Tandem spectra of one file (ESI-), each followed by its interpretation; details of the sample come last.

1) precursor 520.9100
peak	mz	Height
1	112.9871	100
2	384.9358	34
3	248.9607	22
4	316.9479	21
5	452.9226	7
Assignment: Likely inorganic or metal-containing ion. It comes off at 11.2 min. Collision energy 53.

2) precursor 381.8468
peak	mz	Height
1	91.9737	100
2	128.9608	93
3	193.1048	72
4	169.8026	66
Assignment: Likely inorganic or metal-containing ion. It comes off at 10.6 min. Collision energy 53.

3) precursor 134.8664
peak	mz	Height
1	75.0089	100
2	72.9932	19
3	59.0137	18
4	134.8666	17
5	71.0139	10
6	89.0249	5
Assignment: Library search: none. No formula scored well. The spectrum may be mixed. It comes off at 10.9 min. Collision energy 53.

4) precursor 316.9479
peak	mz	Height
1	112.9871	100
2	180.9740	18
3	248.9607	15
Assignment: Reads as salt cluster ion (C5HO6F6Na2-). It comes off at 11.2 min. Collision energy 53.

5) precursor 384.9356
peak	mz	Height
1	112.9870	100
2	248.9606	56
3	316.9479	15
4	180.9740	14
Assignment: Reads as salt cluster ion (C6O6F9Na2-). It comes off at 11.2 min. Collision energy 53.

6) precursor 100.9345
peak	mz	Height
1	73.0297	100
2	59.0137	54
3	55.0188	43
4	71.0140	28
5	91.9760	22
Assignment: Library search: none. No formula scored well. The spectrum may be mixed. It comes off at 10.9 min. Collision energy 53.

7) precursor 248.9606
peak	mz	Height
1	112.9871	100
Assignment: Likely inorganic or metal-containing ion. It comes off at 11.2 min. Collision energy 53.

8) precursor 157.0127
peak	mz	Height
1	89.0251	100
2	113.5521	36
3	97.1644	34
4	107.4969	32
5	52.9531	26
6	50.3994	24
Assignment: Best ion formula, uncertain: C5H2N4NaO-. Another ion of the same compound would help confirm this. Much of the strong signal is not assigned to this ion. It comes off at 11.1 min. Collision energy 53.

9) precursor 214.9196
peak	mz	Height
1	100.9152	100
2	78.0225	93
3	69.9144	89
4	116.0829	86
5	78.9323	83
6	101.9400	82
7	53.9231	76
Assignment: Likely inorganic or metal-containing ion. It comes off at 10.6 min. Collision energy 53.

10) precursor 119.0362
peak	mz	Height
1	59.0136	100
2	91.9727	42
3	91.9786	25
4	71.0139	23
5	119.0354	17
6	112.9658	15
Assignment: Best ion formula, uncertain: C5H3N4-. Another ion of the same compound would help confirm this. Much of the strong signal is not assigned to this ion. The spectrum may be mixed. It comes off at 10.6 min. Collision energy 53.

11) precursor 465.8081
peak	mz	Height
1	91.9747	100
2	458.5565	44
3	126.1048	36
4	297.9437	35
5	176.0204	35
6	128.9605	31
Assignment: Likely inorganic or metal-containing ion. It comes off at 10.6 min. Collision energy 53.

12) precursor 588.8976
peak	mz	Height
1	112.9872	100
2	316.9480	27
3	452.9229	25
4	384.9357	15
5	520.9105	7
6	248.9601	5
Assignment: Likely inorganic or metal-containing ion. It comes off at 11.2 min. Collision energy 53.

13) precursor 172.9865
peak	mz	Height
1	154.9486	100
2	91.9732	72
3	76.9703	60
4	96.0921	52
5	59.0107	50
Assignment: Likely inorganic or metal-containing ion. It comes off at 10.8 min. Collision energy 53.

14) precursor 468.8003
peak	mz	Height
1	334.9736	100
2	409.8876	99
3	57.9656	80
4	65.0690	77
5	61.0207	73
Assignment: Likely inorganic or metal-containing ion. It comes off at 10.7 min. Collision energy 53.

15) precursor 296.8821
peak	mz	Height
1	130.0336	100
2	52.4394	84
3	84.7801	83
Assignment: Likely inorganic or metal-containing ion. A better scan would help confirm this. It comes off at 10.6 min. Collision energy 53.

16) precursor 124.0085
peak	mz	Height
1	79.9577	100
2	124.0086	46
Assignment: Likely inorganic or metal-containing ion. It comes off at 11.1 min. Collision energy 53.

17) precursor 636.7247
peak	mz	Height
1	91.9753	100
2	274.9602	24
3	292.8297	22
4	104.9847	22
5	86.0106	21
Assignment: Likely inorganic or metal-containing ion. It comes off at 10.7 min. Collision energy 53.

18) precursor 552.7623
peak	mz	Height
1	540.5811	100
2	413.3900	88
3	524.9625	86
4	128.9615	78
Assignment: Likely inorganic or metal-containing ion. It comes off at 10.7 min. Collision energy 53.

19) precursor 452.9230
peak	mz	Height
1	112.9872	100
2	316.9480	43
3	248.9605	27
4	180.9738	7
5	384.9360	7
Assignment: Likely inorganic or metal-containing ion. It comes off at 11.2 min. Collision energy 53.

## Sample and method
Species: Rattus norvegicus
Mass spectrometer: Thermo Q Exactive Orbitrap
Material: serum
Health: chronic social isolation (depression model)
Time: 3 weeks treatment
Treatment: vehicle (saline)
This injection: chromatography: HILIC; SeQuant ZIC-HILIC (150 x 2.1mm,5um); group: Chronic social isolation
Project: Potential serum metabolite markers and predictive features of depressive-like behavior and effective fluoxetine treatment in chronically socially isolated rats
